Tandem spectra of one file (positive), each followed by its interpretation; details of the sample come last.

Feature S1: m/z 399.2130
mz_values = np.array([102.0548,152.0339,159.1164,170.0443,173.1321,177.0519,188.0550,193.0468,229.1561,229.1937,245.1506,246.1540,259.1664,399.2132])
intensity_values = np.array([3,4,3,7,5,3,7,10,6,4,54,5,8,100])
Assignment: C22H32NaO5+; most likely C22H32O5 as [M+Na]+. No structure assigned. (p = 0.75). Elutes at 300 s.
Annotated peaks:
  m/z 399.2132 precursor
  m/z 259.1664 C15H24NaO2+
  m/z 245.1506 C14H22NaO2+
  m/z 229.1937 C17H25+
  m/z 229.1561 C14H22NaO+
  m/z 193.0468 C8H10NaO4+
  m/z 177.0519 C8H10NaO3+
  m/z 173.1321 C13H17+
  m/z 159.1164 C12H15+

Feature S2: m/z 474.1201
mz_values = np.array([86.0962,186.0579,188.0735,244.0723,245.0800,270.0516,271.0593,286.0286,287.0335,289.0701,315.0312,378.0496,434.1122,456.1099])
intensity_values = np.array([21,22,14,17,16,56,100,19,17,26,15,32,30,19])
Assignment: Losses from the precursor: H2O to 456.1099. Fragments with one fitting formula: 86.0962 C5H12N+. Often a marker: 86.0962 (leucine or isoleucine immonium); isomers are possible. No formula scored well. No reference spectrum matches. Elutes at 302 s.

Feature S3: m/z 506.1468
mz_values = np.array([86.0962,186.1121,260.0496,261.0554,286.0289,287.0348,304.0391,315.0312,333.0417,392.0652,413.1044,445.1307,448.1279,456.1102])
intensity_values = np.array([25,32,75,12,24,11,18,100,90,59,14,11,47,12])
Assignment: Fragments with one fitting formula: 86.0962 C5H12N+. Often a marker: 86.0962 (leucine or isoleucine immonium); isomers are possible. No formula scored well. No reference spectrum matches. Elutes at 301 s.

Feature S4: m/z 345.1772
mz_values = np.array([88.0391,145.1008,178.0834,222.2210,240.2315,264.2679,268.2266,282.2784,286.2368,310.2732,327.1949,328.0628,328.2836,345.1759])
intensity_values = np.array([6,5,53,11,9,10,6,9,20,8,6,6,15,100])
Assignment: Tentative composition C17H26N2NaO4+. Another ion of the same compound would help confirm this. Elutes at 299 s.

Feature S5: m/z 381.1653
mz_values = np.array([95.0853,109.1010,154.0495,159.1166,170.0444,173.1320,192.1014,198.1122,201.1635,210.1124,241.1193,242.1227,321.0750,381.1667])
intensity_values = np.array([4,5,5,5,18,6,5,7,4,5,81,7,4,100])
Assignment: C21H26NaO5+; most likely C21H26O5 as [M+Na]+. No structure assigned. (p = 0.80). Elutes at 300 s.
Annotated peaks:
  m/z 381.1667 precursor
  m/z 241.1193 C14H18NaO2+
  m/z 201.1635 C15H21+
  m/z 173.1320 C13H17+
  m/z 159.1166 C12H15+
  m/z 109.1010 C8H13+
  m/z 95.0853 C7H11+

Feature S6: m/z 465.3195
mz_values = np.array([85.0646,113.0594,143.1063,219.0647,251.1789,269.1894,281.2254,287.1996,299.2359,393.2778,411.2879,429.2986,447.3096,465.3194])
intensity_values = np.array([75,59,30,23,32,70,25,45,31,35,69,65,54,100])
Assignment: C27H45O6+; most likely C27H44O6 as [M+H]+. No structure assigned. (p = 0.82). Elutes at 299 s.
Annotated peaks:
  m/z 465.3194 precursor
  m/z 447.3096 C27H43O5+ (loss of H2O)
  m/z 429.2986 C27H41O4+ (loss of 2 H2O)
  m/z 411.2879 C27H39O3+ (loss of 3 H2O)
  m/z 393.2778 C27H37O2+ (loss of H8O4)
  m/z 299.2359 C21H31O+
  m/z 287.1996 C19H27O2+
  m/z 251.1789 C19H23+
  m/z 219.0647 C12H11O4+
  m/z 143.1063 C8H15O2+
  m/z 113.0594 C6H9O2+
  m/z 85.0646 C5H9O+

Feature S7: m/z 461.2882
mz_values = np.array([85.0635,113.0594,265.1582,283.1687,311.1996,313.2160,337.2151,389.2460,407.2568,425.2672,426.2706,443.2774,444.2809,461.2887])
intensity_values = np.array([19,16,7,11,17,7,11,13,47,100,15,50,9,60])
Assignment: C27H41O6+; most likely C27H40O6 as [M+H]+. No structure assigned. Class: Steroids and steroid derivatives. (p = 0.79). Elutes at 298 s.
Annotated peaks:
  m/z 461.2887 precursor
  m/z 443.2774 C27H39O5+ (loss of H2O)
  m/z 425.2672 C27H37O4+ (loss of 2 H2O)
  m/z 407.2568 C27H35O3+ (loss of 3 H2O)
  m/z 389.2460 C27H33O2+ (loss of H8O4)
  m/z 313.2160 C21H29O2+
  m/z 311.1996 C21H27O2+
  m/z 283.1687 C19H23O2+
  m/z 113.0594 C6H9O2+

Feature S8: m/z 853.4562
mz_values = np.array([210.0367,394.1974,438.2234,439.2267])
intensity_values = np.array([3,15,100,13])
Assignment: Tentative composition C48H66N2NaO10+. Another ion of the same compound would help confirm this. (p = 0.77). Elutes at 301 s.
Annotated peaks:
  m/z 438.2234 C24H33NNaO5+
  m/z 394.1974 C22H29NNaO4+

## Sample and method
Species: Alternaria
Acquired on: Q Exactive
Study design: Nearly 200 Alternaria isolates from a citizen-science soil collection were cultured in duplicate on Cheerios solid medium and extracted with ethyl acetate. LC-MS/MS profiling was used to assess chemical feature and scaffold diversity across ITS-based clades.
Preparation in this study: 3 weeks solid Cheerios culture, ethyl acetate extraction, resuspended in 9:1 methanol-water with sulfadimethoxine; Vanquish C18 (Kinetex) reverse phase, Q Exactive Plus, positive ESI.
Time: 3 weeks
Material: fungal culture extract
Method: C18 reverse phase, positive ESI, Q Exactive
Extract: ethyl acetate
Title: Chemical and Genetic Fungal Diversity
Accession: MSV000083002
